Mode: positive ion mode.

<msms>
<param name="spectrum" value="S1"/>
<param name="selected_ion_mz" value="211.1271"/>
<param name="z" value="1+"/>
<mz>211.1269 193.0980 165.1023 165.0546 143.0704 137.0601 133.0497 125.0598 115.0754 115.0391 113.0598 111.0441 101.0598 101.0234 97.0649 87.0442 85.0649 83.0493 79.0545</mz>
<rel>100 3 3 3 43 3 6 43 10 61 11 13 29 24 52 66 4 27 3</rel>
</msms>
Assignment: No annotation. Retention 0.9 min.

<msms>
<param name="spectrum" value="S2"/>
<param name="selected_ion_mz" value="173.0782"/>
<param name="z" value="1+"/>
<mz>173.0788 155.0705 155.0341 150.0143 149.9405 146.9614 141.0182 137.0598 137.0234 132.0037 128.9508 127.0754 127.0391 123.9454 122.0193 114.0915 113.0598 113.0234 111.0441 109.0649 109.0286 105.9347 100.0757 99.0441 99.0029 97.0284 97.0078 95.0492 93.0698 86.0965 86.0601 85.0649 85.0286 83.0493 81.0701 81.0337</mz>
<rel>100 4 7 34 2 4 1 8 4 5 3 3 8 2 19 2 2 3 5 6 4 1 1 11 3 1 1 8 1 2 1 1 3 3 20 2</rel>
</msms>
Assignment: Best ion formula, uncertain: C6H14NaO4+. Retention 0.9 min.

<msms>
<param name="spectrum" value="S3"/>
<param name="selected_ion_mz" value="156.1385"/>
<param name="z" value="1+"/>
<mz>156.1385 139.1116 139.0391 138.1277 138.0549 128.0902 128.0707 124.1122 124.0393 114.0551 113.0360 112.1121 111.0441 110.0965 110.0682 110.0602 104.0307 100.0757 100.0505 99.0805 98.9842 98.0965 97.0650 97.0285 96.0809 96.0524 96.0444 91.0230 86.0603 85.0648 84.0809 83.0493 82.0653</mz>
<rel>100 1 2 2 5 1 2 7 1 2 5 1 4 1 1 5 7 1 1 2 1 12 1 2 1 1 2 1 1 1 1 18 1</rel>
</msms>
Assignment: Ion C9H18NO+, likely [M+H]+ of C9H17NO; structure open. Retention 1.0 min.
Peaks: 82.0653 C5H8N+; 83.0493 C5H7O+; 84.0809 C5H10N+; 96.0809 C6H10N+; 98.0965 C6H12N+; 99.0805 C6H11O+; 100.0757 C5H10NO+; 110.0965 C7H12N+; 112.1121 C7H14N+; 124.1122 C8H14N+; 138.1277 C9H16N+; 139.1116 C9H15O+; 156.1385 C9H18NO+ (precursor)

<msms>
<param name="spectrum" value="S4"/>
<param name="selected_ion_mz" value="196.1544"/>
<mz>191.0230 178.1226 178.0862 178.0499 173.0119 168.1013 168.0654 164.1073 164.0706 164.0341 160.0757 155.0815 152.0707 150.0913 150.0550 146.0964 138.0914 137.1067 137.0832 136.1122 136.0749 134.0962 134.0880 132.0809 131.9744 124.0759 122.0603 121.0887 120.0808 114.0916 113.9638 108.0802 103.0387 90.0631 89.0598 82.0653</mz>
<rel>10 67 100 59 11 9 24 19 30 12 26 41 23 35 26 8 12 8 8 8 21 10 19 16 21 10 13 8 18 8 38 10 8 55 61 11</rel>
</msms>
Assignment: Best ion formula, uncertain: C8H22NO4+. This ion alone may not settle the call. Retention 1.0 min.

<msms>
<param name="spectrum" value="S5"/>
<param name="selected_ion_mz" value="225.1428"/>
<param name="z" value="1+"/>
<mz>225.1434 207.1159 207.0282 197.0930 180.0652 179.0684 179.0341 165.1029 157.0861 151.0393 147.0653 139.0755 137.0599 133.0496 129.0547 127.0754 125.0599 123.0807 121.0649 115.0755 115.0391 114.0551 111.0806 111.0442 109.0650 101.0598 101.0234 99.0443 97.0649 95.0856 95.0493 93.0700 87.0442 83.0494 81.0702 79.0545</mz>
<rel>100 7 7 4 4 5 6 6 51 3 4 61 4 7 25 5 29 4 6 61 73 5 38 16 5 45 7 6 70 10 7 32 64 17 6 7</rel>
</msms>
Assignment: Small ions: 95.0856 C7H11+, 93.0700 C7H9+, 81.0702 C6H9+, 79.0545 C6H7+. Retention 1.0 min.

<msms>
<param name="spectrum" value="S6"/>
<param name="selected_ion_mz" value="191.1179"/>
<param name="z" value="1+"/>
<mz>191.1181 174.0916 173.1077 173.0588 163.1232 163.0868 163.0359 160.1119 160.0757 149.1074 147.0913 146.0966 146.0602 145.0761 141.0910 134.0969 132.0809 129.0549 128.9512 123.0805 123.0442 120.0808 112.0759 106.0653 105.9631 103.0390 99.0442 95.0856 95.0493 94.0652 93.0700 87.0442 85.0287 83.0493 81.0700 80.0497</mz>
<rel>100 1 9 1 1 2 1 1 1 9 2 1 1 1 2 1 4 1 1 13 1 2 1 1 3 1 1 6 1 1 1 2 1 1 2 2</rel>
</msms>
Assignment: Likely N-Acetylnornicotine, CC(=O)N1CCCC1c1cccnc1 or a close isomer (C11H14N2O, [M+H]+). Retention 1.0 min.
Possible structures for C11H14N2O [M+H]+ (probability): N-Acetylnornicotine, CC(=O)N1CCCC1c1cccnc1 0.35; none of these 0.65
Peaks: 80.0497 C5H6N+; 81.0700 C6H9+; 83.0493 C5H7O+; 93.0700 C7H9+; 94.0652 C6H8N+; 95.0493 C6H7O+; 95.0856 C7H11+; 106.0653 C7H8N+; 112.0759 C6H10NO+; 120.0808 C8H10N+; 132.0809 C9H10N+; 134.0969 C9H12N+; 145.0761 C9H9N2+; 146.0602 C9H8NO+; 146.0966 C10H12N+; 147.0913 C9H11N2+; 149.1074 C9H13N2+; 160.0757 C10H10NO+; 163.0868 C9H11N2O+; 163.1232 C10H15N2+; 173.1077 C11H13N2+; 174.0916 C11H12NO+; 191.1181 C11H15N2O+ (precursor)

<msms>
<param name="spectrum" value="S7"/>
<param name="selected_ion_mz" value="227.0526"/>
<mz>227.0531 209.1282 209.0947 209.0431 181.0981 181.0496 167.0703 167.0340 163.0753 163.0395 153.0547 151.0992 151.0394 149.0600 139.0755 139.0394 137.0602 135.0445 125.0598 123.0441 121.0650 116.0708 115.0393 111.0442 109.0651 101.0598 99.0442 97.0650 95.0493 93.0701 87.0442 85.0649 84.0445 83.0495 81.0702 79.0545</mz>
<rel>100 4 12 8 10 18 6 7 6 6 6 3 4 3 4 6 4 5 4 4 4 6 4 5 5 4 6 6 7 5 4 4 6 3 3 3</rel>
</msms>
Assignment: Best ion formula, uncertain: C8H12NaO6+. Retention 1.0 min.
Peaks: 79.0545 C6H7+; 81.0702 C6H9+; 83.0495 C5H7O+; 85.0649 C5H9O+; 87.0442 C4H7O2+; 95.0493 C6H7O+; 97.0650 C6H9O+; 99.0442 C5H7O2+; 101.0598 C5H9O2+; 109.0651 C7H9O+; 111.0442 C6H7O2+; 115.0393 C5H7O3+; 123.0441 C7H7O2+; 125.0598 C7H9O2+; 135.0445 C8H7O2+; 139.0394 C7H7O3+; 151.0394 C8H7O3+; 153.0547 C8H9O3+; 167.0340 C8H7O4+; 209.0431 C8H10NaO5+; 227.0531 C8H12NaO6+ (precursor)

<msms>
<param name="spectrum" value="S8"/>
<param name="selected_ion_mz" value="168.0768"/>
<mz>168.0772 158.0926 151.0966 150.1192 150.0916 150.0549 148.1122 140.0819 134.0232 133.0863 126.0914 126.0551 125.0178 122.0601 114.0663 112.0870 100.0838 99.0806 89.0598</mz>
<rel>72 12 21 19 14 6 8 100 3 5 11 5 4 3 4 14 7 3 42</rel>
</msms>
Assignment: Best ion formula, uncertain: C7H10N3O2+. Retention 1.1 min.

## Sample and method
Source given for the study: environmental samples
Instrument: Q Exactive
Material: aerosol filter extract
Title: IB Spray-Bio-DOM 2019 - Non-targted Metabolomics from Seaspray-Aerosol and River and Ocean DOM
